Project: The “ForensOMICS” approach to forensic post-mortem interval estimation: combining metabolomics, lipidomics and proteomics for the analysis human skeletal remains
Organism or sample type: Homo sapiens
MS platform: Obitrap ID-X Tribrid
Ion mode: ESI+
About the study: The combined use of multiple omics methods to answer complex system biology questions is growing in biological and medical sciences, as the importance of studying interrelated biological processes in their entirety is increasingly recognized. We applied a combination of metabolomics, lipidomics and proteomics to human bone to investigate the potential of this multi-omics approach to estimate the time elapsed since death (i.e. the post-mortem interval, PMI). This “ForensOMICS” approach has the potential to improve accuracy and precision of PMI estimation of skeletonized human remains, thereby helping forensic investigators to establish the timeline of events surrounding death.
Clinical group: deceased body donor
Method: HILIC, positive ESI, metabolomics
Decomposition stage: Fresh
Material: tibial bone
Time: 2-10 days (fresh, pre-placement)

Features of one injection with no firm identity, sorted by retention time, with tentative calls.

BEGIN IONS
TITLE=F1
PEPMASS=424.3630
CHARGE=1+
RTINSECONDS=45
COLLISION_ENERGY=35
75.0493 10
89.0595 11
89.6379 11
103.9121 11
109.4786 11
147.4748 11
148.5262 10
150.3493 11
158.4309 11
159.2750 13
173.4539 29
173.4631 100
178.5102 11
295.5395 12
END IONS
Tentative composition C22H50NO6+. This scan alone may not settle the call. Much of the strong signal is not assigned to this ion.

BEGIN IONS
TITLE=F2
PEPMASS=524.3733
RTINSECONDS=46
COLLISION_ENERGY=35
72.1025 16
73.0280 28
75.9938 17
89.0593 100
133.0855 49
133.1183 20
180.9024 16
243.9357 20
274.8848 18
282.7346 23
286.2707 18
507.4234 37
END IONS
No confident formula. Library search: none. The spectrum may be mixed.

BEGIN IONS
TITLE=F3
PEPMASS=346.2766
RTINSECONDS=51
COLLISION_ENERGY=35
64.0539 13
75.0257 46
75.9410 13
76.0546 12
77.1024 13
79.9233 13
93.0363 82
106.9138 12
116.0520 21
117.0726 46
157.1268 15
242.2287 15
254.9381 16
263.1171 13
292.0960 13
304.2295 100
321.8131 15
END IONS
Losses from the precursor: C3H6 to 304.2295. Formula candidates: C19H40NO2S+ 0.18. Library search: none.

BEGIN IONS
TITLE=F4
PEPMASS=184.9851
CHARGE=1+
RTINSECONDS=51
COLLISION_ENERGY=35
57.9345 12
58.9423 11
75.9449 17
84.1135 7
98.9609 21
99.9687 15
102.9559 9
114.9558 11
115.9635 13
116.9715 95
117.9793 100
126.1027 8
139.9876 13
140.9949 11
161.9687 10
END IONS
Reads as inorganic or metal-containing ion. (p = 0.80)

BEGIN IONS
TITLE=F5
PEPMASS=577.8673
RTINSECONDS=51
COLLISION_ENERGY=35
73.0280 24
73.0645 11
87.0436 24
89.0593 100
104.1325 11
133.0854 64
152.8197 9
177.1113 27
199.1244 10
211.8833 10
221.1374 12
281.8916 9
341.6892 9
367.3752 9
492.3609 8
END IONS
No confident formula. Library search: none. The spectrum may be mixed.

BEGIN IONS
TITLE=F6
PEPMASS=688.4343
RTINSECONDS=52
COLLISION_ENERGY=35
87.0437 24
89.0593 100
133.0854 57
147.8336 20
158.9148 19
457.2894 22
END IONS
No confident formula. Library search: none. The spectrum may be mixed.

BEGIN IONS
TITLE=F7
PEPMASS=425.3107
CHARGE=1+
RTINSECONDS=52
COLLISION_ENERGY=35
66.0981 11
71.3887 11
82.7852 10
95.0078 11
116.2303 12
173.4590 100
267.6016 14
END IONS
Tentative composition C21H45O8+. This scan alone may not settle the call. Much of the strong signal is not assigned to this ion.

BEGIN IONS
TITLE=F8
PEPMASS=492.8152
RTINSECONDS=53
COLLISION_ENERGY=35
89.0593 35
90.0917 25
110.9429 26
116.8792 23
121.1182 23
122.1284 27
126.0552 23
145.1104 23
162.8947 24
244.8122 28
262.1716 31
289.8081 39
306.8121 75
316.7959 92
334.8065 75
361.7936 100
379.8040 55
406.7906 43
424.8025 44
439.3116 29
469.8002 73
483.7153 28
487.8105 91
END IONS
Reads as inorganic or metal-containing ion. (p = 0.80)

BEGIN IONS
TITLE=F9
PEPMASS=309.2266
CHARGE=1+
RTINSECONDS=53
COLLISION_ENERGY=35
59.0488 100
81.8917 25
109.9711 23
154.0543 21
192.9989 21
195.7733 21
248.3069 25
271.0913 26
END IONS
[M+H]+ of C15H32O6; best candidate, uncertain: PPG (5), CC(O)COC(C)COC(C)COC(C)COC(C)CO. Much of the strong signal is not assigned to this ion.

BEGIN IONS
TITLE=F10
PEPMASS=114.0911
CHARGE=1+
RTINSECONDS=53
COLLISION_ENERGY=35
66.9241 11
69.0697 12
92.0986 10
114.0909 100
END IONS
Losses from the precursor: CH3NO to 69.0697. Ion formula C6H12NO+; adduct and structure open. The spectrum may be mixed.

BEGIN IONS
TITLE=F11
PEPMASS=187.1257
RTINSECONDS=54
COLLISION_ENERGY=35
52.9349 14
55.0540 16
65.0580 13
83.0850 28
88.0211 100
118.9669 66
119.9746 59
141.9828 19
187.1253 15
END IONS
Tentatively 3-cyclohexyl-1,1-dimethylthiourea, CN(C)C(=S)NC1CCCCC1 or a related isomer (C9H18N2S, [M+H]+). Much of the strong signal is not assigned to this ion. The spectrum may be mixed.

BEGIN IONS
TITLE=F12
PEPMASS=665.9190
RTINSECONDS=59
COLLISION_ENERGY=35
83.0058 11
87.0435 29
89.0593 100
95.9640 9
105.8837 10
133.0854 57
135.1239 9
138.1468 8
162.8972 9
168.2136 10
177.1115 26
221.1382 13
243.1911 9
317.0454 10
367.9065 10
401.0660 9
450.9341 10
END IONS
No confident formula. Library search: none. The spectrum may be mixed.

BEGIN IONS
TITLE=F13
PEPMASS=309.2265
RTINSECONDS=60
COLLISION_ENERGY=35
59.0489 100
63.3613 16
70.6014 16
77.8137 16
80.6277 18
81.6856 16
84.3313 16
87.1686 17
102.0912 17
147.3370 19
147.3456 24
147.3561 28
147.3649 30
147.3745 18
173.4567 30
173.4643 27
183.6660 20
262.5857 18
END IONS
Tentative composition C15H33O6+. This scan alone may not settle the call. Much of the strong signal is not assigned to this ion.

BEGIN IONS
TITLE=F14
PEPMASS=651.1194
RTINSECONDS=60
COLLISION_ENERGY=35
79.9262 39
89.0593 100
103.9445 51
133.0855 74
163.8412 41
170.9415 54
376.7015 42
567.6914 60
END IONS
Reads as inorganic or metal-containing ion. (p = 0.65)

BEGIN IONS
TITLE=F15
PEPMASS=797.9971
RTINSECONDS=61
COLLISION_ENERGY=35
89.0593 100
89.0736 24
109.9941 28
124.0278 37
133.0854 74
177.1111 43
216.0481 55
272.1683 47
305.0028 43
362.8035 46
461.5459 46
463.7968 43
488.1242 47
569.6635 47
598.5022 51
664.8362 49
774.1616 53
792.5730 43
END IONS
No confident formula. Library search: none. The spectrum may be mixed.

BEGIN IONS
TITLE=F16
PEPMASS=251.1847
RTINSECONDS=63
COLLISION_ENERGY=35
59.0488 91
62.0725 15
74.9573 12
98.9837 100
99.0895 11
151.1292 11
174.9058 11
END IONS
Tentative composition C12H27O5+. This scan alone may not settle the call. Much of the strong signal is not assigned to this ion. The spectrum may be mixed.

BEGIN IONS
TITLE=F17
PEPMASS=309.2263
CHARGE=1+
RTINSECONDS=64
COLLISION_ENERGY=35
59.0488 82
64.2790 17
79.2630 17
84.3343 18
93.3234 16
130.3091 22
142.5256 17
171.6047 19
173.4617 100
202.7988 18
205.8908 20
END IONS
[M+H]+ of C15H32O6; best candidate, uncertain: PPG (5), CC(O)COC(C)COC(C)COC(C)COC(C)CO. Much of the strong signal is not assigned to this ion.

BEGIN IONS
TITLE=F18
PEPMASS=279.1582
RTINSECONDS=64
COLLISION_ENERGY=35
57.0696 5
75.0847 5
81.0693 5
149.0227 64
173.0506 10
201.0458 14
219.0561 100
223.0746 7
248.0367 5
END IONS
Ion formula C16H23O4+; adduct and structure open. The spectrum may be mixed.

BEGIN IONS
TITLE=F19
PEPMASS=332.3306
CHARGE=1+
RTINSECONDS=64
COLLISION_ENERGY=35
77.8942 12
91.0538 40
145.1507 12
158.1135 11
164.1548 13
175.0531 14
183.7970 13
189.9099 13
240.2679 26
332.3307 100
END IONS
Tentatively Benzyl-dimethyl-tetradecylammonium, CCCCCCCCCCCCCC[N+](C)(C)Cc1ccccc1 or a related isomer (C23H42N, [M]+). (p = 0.61).
Candidates, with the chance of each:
61% Benzyl-dimethyl-tetradecylammonium, CCCCCCCCCCCCCC[N+](C)(C)Cc1ccccc1 as [M]+
7% Piptamine(antibiotic), CCCCCCCCCCCCCCCN(C)Cc1ccccc1 as [M+H]+
6% N-benzylhexadecan-1-amine, CCCCCCCCCCCCCCCCNCc1ccccc1 as [M+H]+
26% none of these
